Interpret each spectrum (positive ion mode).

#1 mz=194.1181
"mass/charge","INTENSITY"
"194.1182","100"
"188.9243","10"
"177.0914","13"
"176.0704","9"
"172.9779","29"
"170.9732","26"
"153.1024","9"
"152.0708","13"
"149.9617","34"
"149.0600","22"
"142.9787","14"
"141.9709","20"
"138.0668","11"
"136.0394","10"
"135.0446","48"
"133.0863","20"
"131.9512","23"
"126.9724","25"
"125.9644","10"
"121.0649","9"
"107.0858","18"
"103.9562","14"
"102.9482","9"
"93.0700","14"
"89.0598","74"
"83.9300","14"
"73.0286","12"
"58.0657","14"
Composition C11H16NO2+; not identified further. This scan alone may not settle the call. tR 0.1 min.

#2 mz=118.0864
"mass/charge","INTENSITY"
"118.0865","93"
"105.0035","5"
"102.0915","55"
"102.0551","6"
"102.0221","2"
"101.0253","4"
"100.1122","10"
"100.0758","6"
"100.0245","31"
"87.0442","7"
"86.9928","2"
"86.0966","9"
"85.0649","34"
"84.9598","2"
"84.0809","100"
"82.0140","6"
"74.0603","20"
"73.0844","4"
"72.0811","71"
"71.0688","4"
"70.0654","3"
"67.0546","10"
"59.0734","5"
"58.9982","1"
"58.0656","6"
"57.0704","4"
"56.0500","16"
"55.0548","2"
Composition C5H12NO2+; not identified further. tR 0.2 min.

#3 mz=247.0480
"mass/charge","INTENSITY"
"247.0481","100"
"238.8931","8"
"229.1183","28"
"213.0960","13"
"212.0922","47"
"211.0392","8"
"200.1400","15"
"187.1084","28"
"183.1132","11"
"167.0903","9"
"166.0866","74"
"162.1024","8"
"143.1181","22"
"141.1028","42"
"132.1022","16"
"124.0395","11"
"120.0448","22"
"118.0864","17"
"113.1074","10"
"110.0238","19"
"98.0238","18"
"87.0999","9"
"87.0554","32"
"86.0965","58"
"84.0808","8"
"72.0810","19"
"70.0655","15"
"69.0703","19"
Low-mass fragments fit 124.0395 C6H6NO2+, 110.0238 C5H4NO2+, 98.0238 C4H4NO2+, 87.0554 C3H7N2O+, 84.0808 C5H10N+, 72.0810 C4H10N+, 70.0655 C4H8N+, 69.0703 C5H9+. Commonly read as 70.0655 (proline immonium), though other structures fit. tR 0.5 min.

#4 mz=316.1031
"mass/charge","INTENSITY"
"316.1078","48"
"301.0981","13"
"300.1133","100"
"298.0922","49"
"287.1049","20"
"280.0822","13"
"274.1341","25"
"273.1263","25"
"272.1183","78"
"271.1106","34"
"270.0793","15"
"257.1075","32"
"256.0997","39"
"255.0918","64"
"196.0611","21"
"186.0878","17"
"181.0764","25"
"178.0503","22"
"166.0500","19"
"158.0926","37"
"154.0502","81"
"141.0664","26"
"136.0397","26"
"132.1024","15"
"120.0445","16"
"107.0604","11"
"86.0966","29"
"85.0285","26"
Best ion formula, uncertain: C13H18NO8+. This scan alone may not settle the call. Some main peaks are unassigned, so the spectrum may be mixed. tR 0.7 min.

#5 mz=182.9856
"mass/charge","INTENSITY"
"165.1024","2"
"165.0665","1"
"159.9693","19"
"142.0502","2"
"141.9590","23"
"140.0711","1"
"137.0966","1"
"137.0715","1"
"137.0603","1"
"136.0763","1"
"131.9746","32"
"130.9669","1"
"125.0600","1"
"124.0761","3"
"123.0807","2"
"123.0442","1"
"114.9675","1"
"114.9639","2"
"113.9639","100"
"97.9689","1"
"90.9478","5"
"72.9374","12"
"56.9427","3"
Likely inorganic or metal-containing ion. Estimated probability 0.80. tR 0.8 min.

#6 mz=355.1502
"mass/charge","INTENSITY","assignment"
"355.1512","2","C16H23N2O7+ precursor"
"267.1059","16",""
"266.1024","100","C13H16NO5+ (C3H7NO2 lost)"
"261.0869","2",""
"207.1131","1",""
"204.0870","3",""
"186.0765","4",""
"168.0654","4",""
"144.0659","2",""
"138.0554","13","C7H8NO2+"
"126.0551","2",""
"121.0480","5",""
"120.0447","61","C7H6NO+"
"86.0965","1",""
"84.0810","1",""
Likely formula C16H22N2O7 ([M+H]+, ion C16H23N2O7+). Estimated probability 0.83. tR 0.9 min.
Ranked candidates for C16H22N2O7 [M+H]+: 15% CC(NC(=O)c1ccc(NC2OC(C)C(O)C(O)C2O)cc1)C(=O)O (in silico); 85% something else

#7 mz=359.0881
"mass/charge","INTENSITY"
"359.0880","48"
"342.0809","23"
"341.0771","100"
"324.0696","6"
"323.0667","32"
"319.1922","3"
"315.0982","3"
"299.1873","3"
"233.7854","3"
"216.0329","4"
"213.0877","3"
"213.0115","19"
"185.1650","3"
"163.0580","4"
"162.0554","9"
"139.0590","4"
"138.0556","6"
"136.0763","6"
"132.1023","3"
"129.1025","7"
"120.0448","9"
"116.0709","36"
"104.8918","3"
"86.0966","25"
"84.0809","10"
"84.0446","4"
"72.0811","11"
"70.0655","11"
Mass differences fit H2O to 341.0771, 2 H2O to 323.0667. Tentative formulas, best first: C17H15N2O7+ (score 0.88, explains 78%). The first would be C17H14N2O7 as [M+H]+. If C17H15N2O7+: main product ions: 341.0771 C17H13N2O6+, 323.0667 C17H11N2O5+, 162.0554 C9H8NO2+, 138.0556 C7H8NO2+, 136.0763 C8H10NO+, 120.0448 C7H6NO+, 84.0446 C4H6NO+, 70.0655 C4H8N+. tR 0.9 min.

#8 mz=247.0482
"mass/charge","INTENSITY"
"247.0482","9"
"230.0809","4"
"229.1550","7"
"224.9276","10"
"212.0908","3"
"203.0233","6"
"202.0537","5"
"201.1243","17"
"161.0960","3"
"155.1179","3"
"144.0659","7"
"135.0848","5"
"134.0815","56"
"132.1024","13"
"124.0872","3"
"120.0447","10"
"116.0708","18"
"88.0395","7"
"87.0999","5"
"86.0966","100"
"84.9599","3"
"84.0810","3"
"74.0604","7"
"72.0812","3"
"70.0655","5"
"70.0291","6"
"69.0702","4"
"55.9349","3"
Best ion formula, uncertain: C10H12KN2O3+. tR 0.9 min.

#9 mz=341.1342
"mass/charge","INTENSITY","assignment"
"325.0826","8",""
"323.0661","14",""
"295.1400","3",""
"266.0658","9","C12H12NO6+ (C3H9NO lost)"
"253.0902","9",""
"252.0868","100","C12H14NO5+ (C3H7NO2 lost)"
"248.0554","4","C12H10NO5+ (C3H11NO2 lost)"
"234.0763","9","C12H12NO4+"
"230.1135","3",""
"211.1082","6","C10H15N2O3+"
"192.0662","7","C10H10NO3+"
"188.0923","6","C8H14NO4+"
"184.1087","6",""
"170.0812","11","C8H12NO3+"
"162.0553","5","C9H8NO2+"
"144.8214","2",""
"142.0865","5","C7H12NO2+"
"130.0868","3",""
"120.0447","30","C7H6NO+"
"116.0710","4",""
"110.0714","6",""
"86.0966","7","C5H12N+"
"84.0810","4","C5H10N+"
"84.0445","12","C4H6NO+"
"79.0270","3",""
"72.0811","7","C4H10N+"
"70.0655","4",""
"62.9534","3",""
Likely formula C15H20N2O7 ([M+H]+, ion C15H21N2O7+). Likely class: Benzene and substituted derivatives. This scan alone may not settle the call. Estimated probability 0.86. tR 0.9 min.
Ranked candidates for C15H20N2O7 [M+H]+: 12% CC(NC(=O)c1ccc(NC2OCC(O)C(O)C2O)cc1)C(=O)O (in silico); 88% something else

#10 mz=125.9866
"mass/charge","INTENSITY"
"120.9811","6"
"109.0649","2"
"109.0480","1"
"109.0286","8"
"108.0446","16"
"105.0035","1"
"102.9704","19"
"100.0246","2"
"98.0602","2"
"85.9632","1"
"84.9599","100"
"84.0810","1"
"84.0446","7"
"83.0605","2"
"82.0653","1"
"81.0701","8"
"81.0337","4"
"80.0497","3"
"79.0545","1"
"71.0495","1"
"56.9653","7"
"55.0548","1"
Likely calcium adduct ion: CaC3H4NO2+. Estimated probability 0.65. tR 0.9 min.

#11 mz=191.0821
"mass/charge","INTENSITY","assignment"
"191.0820","10","C10H11N2O2+ precursor"
"174.9529","7",""
"174.0553","3",""
"172.9559","8",""
"149.0963","3",""
"147.0808","3",""
"146.0970","3",""
"146.0606","3",""
"145.1014","4",""
"139.9828","2",""
"132.0486","2",""
"131.0858","2",""
"130.0655","3",""
"128.0196","3",""
"121.0652","3",""
"121.0480","8",""
"120.0809","3",""
"120.0447","100","C7H6NO+ (C3H5NO lost)"
"119.0494","31","C8H7O+ (C2H4N2O lost)"
"118.0651","2",""
"105.9631","3",""
"105.0700","3",""
"91.8895","2",""
"90.0551","2",""
"87.0443","3",""
"86.0602","4",""
"81.0337","3",""
"57.0340","2",""
Tentatively 3-methyl-3,4-dihydro-1H-1,4-benzodiazepine-2,5-dione, CC1NC(=O)c2ccccc2NC1=O (C10H10N2O2, [M+H]+). Estimated probability 0.55. tR 0.9 min.
Ranked candidates for C10H10N2O2 [M+H]+: 55% 3-methyl-3,4-dihydro-1H-1,4-benzodiazepine-2,5-dione, CC1NC(=O)c2ccccc2NC1=O; 45% something else

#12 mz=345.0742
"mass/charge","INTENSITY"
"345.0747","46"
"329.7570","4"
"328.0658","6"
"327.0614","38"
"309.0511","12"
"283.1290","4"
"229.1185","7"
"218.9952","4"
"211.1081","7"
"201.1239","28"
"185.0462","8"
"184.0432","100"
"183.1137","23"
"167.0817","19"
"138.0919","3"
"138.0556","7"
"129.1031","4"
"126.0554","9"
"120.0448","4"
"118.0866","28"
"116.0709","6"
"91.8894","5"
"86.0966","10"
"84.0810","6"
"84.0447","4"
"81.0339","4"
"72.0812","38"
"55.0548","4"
Low-mass fragments fit 167.0817 C8H11N2O2+, 138.0556 C7H8NO2+, 126.0554 C6H8NO2+, 118.0866 C5H12NO2+, 116.0709 C5H10NO2+, 86.0966 C5H12N+, 84.0810 C5H10N+, 72.0812 C4H10N+. Tentative formulas, best first: C11H18N2NaO7S+ (score 0.15, explains 90%). tR 1.0 min.

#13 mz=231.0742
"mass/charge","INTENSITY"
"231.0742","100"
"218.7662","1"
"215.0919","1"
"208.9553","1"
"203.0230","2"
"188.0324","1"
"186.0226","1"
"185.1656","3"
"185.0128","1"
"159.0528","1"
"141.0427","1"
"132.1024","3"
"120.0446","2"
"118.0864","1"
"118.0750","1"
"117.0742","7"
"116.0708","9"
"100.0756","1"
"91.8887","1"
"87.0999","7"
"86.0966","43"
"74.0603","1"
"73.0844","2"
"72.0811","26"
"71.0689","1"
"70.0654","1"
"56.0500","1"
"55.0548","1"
Composition C10H12N2NaO3+; not identified further. Another ion of the same compound would help confirm this. tR 1.0 min.

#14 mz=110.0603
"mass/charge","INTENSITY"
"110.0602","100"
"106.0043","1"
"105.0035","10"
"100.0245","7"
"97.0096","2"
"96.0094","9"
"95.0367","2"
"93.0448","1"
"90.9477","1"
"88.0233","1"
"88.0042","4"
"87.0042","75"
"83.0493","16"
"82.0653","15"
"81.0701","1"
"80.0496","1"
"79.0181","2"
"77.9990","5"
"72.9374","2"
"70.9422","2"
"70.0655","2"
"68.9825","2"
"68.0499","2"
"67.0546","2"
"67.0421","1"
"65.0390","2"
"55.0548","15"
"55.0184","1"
Composition C6H8NO+; not identified further. This scan alone may not settle the call. tR 1.0 min.

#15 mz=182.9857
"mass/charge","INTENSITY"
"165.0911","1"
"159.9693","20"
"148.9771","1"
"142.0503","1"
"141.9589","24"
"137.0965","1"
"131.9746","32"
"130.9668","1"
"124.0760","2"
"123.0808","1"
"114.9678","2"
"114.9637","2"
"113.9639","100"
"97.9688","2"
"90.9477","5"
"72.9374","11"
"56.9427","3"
Likely inorganic or metal-containing ion. Estimated probability 0.80. tR 1.0 min.

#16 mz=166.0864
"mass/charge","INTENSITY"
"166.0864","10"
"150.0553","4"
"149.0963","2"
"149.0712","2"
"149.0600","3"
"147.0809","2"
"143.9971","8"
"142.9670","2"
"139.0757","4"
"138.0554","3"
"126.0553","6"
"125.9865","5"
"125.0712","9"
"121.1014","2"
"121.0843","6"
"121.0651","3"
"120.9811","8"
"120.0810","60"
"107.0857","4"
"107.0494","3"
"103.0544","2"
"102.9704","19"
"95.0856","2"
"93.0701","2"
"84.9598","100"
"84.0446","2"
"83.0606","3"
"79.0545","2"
Composition C9H12NO2+; not identified further. May be an in-source fragment. Some main peaks are unassigned, so the spectrum may be mixed. tR 1.0 min.

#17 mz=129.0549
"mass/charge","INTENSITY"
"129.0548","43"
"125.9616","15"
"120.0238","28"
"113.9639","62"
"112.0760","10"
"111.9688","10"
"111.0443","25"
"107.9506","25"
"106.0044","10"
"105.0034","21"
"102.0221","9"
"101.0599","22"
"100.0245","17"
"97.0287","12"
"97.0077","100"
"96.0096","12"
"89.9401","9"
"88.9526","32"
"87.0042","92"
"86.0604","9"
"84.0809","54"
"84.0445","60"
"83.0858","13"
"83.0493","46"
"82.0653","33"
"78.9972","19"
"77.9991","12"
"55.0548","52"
Mass differences fit H2O to 111.0443, CO to 101.0599, CH2O2 to 83.0493, C2H2O3 to 55.0548. Low-mass fragments fit 111.0443 C6H7O2+, 101.0599 C5H9O2+, 97.0287 C5H5O2+, 84.0445 C4H6NO+, 83.0493 C5H7O+, 55.0548 C4H7+. Commonly read as 84.0445 (glutamate or glutamine fragment), though other structures fit. tR 1.0 min.

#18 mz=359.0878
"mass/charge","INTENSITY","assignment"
"359.0880","46","C17H15N2O7+ precursor"
"355.8927","4",""
"345.8783","4",""
"342.0804","14",""
"341.0770","94","C17H13N2O6+ (H2O lost)"
"339.2748","5",""
"324.0696","14",""
"323.0663","63","C17H11N2O5+ (2 H2O lost)"
"305.0557","15","C17H9N2O4+ (3 H2O lost)"
"278.0623","4",""
"277.0603","5","C16H9N2O3+ (CH6O4 lost)"
"272.0750","7",""
"271.0714","100","C14H11N2O4+ (C3H4O3 lost)"
"253.0608","54","C14H9N2O3+"
"227.1755","6",""
"216.1240","5",""
"199.1811","16",""
"176.9201","4",""
"162.0548","11","C9H8NO2+"
"129.1024","10",""
"120.0447","5","C7H6NO+"
"116.0706","10",""
"91.1283","4",""
"86.0965","49",""
"84.0810","9",""
"84.0446","7","C4H6NO+"
"72.0811","8",""
"70.0655","9","C4H8N+"
Best ion formula, uncertain: C17H15N2O7+. Estimated probability 0.53. tR 1.1 min.

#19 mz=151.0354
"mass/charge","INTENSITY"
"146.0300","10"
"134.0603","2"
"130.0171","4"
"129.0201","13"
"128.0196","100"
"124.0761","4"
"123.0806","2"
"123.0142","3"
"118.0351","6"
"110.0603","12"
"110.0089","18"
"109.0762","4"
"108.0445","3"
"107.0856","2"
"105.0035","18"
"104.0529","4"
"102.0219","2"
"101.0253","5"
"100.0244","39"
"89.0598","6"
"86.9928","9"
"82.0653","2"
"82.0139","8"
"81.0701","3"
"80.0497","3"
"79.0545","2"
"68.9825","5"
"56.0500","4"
Likely magnesium adduct ion: MgC5H7N2O2+. Estimated probability 0.79. tR 1.1 min.

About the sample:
Species: Homo sapiens
Mass spectrometer: Q Exactive
Preparation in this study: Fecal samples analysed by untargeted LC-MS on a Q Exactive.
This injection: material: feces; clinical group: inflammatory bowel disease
Data set: IBD Stool Samples Metabolomics
Tags: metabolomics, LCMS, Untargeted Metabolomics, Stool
